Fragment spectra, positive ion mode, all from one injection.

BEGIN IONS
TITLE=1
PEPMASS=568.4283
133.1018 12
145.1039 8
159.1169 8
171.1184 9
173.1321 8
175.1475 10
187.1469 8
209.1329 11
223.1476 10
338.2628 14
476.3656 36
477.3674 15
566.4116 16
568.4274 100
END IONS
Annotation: Fragments with one fitting formula: 171.1184 C13H15+, 159.1169 C12H15+, 133.1018 C10H13+. Retention 350 s.

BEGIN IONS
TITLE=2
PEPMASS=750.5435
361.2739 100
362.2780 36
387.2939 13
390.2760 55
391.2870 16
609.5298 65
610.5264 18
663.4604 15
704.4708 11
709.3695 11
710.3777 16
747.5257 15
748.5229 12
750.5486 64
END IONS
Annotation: Ion C43H77NO7P+, likely [M+H]+ of C43H76NO7P; structure open. Likely class: Glycerophospholipids. Estimated probability 0.84. Retention 358 s.
Peaks: 750.5486: precursor | 609.5298: C41H69O3+ | 391.2870: C24H39O4+ | 387.2939: C28H37N+• | 361.2739: C23H37O3+

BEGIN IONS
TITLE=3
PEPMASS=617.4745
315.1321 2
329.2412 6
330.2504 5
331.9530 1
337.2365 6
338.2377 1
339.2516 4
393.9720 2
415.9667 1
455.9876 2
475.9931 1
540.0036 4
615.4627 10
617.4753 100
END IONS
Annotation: Tentative composition C36H66NaO6+. This scan alone may not settle the call. Retention 346 s.

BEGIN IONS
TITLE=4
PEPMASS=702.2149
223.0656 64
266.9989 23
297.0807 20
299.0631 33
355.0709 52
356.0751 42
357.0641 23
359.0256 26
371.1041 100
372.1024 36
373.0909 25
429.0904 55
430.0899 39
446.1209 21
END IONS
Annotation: Reads as siloxane background ion. This scan alone may not settle the call. Estimated probability 0.93. Retention 363 s.

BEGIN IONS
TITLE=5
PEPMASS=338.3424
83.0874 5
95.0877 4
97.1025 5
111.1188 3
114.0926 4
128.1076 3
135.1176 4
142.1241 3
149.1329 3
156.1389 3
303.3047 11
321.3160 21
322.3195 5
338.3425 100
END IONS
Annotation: Tentatively the lipid FA 22:1 amide (C22H43NO, [M+H]+). Estimated probability 0.51. Retention 356 s.
Peaks: 338.3425: precursor | 321.3160: C22H41O+ (NH3 lost) | 156.1389: C9H18NO+ | 149.1329: C11H17+ | 142.1241: C8H16NO+ | 135.1176: C10H15+ | 128.1076: C7H14NO+ | 114.0926: C6H12NO+ | 97.1025: C7H13+

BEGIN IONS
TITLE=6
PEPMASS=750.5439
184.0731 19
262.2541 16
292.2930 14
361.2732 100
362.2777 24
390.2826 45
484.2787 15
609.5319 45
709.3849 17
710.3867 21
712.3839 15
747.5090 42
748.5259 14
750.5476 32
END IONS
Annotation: The ion is C43H77NO7P+. Retention 352 s.

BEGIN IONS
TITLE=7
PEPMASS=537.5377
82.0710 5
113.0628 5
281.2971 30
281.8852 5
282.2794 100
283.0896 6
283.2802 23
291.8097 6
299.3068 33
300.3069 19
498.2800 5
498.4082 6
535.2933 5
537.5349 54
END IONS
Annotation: Candidate ion formulas, none certain: C34H69N2O2+ (33% of fragment height). Retention 359 s.

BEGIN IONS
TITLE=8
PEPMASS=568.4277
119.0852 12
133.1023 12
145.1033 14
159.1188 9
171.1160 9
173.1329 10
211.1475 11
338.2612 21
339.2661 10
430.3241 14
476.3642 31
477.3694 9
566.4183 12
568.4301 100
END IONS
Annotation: Fragments with one fitting formula: 173.1329 C13H17+, 133.1023 C10H13+. Retention 350 s.

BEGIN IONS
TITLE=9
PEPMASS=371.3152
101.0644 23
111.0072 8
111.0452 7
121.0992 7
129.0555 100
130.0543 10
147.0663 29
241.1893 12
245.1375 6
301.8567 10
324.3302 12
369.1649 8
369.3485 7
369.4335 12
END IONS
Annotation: Ion C22H43O4+, likely [M+H]+ of C22H42O4; structure open. Another ion of the same compound would help confirm this. Estimated probability 0.75. Retention 354 s.
Peaks: 147.0663: C6H11O4+ | 129.0555: C6H9O3+ | 111.0452: C6H7O2+

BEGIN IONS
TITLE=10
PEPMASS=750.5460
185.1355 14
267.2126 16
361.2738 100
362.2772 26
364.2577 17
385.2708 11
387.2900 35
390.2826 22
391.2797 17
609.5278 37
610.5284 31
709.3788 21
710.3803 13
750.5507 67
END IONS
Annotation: The ion is C43H77NO7P+. Retention 357 s.

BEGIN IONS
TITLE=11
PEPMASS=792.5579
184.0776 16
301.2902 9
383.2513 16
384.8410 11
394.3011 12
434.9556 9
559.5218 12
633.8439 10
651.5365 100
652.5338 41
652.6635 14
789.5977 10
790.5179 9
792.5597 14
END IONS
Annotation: Tentative composition C45H79NO8P+. This scan alone may not settle the call. Retention 371 s.

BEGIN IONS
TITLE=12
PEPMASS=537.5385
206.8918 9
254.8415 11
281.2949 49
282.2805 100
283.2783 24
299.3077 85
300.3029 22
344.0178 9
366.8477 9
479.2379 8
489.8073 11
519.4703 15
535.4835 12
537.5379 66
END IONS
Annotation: [M+H]+ of C34H68N2O2; a weak lead is N-[2-(hexadecanoylamino)ethyl]hexadecanamide, CCCCCCCCCCCCCCCC(=O)NCCNC(=O)CCCCCCCCCCCCCCC or something close to it. Likely class: Fatty Acyls. This scan alone may not settle the call. Estimated probability 0.60. Retention 358 s.
Peaks: 537.5379: precursor | 299.3077: C18H39N2O+ | 282.2805: C18H36NO+
Chance of each structure for C34H68N2O2 [M+H]+: 0.60 N-[2-(hexadecanoylamino)ethyl]hexadecanamide, CCCCCCCCCCCCCCCC(=O)NCCNC(=O)CCCCCCCCCCCCCCC | 0.40 something else

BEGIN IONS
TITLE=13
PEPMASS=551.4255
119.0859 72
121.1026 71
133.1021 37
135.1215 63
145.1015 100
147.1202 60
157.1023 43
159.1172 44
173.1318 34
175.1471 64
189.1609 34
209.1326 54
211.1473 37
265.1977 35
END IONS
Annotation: Fragments with one fitting formula: 159.1172 C12H15+, 157.1023 C12H13+, 145.1015 C11H13+, 133.1021 C10H13+, 121.1026 C9H13+, 119.0859 C9H11+. Retention 349 s.

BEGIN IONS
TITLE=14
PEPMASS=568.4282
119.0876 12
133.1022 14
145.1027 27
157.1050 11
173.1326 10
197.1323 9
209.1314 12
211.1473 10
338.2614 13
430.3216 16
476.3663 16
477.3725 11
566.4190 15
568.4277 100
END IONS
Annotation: Fragments with one fitting formula: 173.1326 C13H17+, 145.1027 C11H13+, 133.1022 C10H13+. Retention 349 s.

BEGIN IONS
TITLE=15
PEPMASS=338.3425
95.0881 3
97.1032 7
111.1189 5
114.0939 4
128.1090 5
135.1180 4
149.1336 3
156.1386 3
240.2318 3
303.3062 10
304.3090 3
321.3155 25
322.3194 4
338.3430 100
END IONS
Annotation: Probably FA 22:1 amide, C22H43NO, as [M+H]+. This scan alone may not settle the call. Estimated probability 0.72. Retention 356 s.
Peaks: 338.3430: precursor | 321.3155: C22H41O+ (NH3 lost) | 303.3062: C22H39+ (H2O + NH3 lost) | 156.1386: C9H18NO+ | 149.1336: C11H17+ | 135.1180: C10H15+

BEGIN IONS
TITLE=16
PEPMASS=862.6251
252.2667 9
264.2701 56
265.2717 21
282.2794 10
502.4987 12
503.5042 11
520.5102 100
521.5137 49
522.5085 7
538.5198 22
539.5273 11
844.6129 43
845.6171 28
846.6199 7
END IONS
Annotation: Tentatively the lipid Hex2Cer 34:1;O2 (C46H87NO13, [M+H]+). Estimated probability 0.60. Retention 367 s.
Peaks: 538.5198: C34H68NO3+ | 520.5102: C34H66NO2+ | 502.4987: C34H64NO+ | 282.2794: C18H36NO+ | 264.2701: C18H34N+

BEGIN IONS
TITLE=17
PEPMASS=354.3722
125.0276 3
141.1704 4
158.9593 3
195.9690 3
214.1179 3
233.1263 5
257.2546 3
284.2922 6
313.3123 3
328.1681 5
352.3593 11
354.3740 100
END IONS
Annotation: Tentative composition C23H48NO+. This scan alone may not settle the call. Retention 368 s.

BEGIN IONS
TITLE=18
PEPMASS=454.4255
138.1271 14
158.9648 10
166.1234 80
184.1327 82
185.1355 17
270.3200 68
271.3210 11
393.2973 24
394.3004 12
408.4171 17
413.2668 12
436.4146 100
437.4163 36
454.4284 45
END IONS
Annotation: The ion is C28H56NO3+. This scan alone may not settle the call. Retention 352 s.

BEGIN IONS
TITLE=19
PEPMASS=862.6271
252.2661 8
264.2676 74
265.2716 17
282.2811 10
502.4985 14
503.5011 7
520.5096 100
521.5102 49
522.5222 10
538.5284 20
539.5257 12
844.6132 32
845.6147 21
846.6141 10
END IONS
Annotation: The ion is C46H88NO13+. This scan alone may not settle the call. Retention 364 s.

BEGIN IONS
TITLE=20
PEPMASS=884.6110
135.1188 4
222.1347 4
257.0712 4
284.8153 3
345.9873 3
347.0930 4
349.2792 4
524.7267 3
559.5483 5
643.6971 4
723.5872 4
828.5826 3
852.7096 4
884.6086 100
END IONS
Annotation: The ion is C46H87NNaO13+. Another ion of the same compound would help confirm this. Retention 364 s.

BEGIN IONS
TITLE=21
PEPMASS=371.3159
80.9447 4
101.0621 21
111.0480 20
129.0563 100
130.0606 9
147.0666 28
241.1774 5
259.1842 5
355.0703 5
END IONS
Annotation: Tentative composition C22H43O4+. Another ion of the same compound would help confirm this. Much of the strong signal is not assigned to this ion. Retention 352 s.

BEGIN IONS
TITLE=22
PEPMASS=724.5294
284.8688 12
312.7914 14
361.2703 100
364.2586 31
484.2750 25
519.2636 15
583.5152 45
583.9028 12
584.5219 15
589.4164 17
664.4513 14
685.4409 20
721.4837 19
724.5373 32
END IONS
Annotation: The ion is C41H75NO7P+. Retention 351 s.

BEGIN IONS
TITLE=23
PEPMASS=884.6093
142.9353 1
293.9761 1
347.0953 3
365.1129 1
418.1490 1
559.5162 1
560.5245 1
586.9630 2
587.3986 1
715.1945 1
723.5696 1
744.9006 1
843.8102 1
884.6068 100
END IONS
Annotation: The ion is C46H87NNaO13+. Another ion of the same compound would help confirm this. Retention 366 s.

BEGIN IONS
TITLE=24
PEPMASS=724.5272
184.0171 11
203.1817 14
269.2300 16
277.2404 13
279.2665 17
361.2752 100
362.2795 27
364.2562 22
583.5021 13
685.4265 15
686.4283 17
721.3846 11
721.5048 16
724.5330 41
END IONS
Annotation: Ion C41H75NO7P+, likely [M+H]+ of C41H74NO7P; structure open. Likely class: Glycerophospholipids. Estimated probability 0.81. Retention 351 s.
Peaks: 724.5330: precursor | 361.2752: C23H37O3+ | 277.2404: C18H31NO+• | 184.0171: C7H7NO3P+

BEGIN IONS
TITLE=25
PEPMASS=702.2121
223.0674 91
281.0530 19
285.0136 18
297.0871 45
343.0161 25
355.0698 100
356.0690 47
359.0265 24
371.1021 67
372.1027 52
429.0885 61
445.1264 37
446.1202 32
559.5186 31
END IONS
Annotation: Unassigned. Retention 364 s.

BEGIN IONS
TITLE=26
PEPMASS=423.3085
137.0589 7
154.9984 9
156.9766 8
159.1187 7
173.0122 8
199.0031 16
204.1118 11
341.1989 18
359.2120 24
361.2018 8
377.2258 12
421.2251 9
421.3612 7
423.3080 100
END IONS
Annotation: Unassigned. Retention 348 s.

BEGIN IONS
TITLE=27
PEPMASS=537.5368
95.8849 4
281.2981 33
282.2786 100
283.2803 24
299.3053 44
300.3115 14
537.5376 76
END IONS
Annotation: The ion is C34H69N2O2+. This scan alone may not settle the call. Retention 360 s.

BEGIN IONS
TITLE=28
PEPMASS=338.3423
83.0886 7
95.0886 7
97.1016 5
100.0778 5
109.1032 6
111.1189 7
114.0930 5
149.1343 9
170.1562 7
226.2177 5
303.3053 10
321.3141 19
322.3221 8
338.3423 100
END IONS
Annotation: The ion is C22H44NO+. This scan alone may not settle the call. Retention 354 s.

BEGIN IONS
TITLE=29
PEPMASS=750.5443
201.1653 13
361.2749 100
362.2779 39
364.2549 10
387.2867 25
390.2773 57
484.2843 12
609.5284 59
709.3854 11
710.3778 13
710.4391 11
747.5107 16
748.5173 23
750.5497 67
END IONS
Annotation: Ion C43H77NO7P+, likely [M+H]+ of C43H76NO7P; structure open. Likely class: Glycerophospholipids. Estimated probability 0.84. Retention 358 s.
Peaks: 750.5497: precursor | 609.5284: C41H69O3+ | 484.2843: C25H43NO6P+ | 390.2773: C20H41NO4P+ | 361.2749: C23H37O3+ | 201.1653: C15H21+

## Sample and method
Source: Homo sapiens
MS platform: maXis
Preparation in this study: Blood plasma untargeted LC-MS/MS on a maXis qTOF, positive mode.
This injection: time: 360 min after dosing; material: blood plasma; clinical group: after antibiotics; treatment: probe drugs (omeprazole, dextromethorphan, caffeine, midazolam)
Dataset: INN - Drug Metabolism Blood
Keywords: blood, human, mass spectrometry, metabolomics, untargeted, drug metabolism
